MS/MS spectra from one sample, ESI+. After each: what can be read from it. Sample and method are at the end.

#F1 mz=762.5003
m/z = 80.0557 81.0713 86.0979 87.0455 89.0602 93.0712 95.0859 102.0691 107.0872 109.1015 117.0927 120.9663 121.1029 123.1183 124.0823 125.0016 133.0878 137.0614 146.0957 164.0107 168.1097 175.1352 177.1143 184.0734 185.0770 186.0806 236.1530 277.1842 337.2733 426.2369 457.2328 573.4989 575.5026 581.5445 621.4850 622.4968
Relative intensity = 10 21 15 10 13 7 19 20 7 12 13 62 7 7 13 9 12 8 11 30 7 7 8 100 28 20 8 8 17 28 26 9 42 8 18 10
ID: Fragments with one fitting formula: 109.1015 C8H13+, 95.0859 C7H11+, 89.0602 C4H9O2+. tR 6.6 min.

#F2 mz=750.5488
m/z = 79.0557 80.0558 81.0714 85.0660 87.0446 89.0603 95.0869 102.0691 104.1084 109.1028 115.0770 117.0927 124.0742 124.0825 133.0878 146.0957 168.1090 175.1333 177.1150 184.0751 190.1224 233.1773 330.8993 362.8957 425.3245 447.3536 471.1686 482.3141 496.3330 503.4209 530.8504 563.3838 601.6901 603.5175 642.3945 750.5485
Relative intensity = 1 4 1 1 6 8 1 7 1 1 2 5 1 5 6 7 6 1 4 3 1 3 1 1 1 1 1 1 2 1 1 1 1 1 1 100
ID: Fragments with one fitting formula: 89.0603 C4H9O2+, 87.0446 C4H7O2+. tR 6.6 min.

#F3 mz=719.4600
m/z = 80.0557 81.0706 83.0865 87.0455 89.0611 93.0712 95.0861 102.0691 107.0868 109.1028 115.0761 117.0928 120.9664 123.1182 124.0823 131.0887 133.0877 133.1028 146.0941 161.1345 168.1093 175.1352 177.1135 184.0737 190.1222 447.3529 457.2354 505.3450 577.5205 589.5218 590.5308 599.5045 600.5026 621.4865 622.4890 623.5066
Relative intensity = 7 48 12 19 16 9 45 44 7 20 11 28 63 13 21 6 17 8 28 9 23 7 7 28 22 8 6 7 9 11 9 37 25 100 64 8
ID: Precursor loses H3PO4 to 621.4865. Best ion formula, uncertain: C39H69NaO8P+. This ion alone may not settle the call. tR 6.6 min.

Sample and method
Organism: Zea mays
Instrument: Q-Exactive
Study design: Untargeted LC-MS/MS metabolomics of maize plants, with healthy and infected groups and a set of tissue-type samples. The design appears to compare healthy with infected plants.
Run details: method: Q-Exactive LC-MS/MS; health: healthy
Study: 3D-Maize I
MassIVE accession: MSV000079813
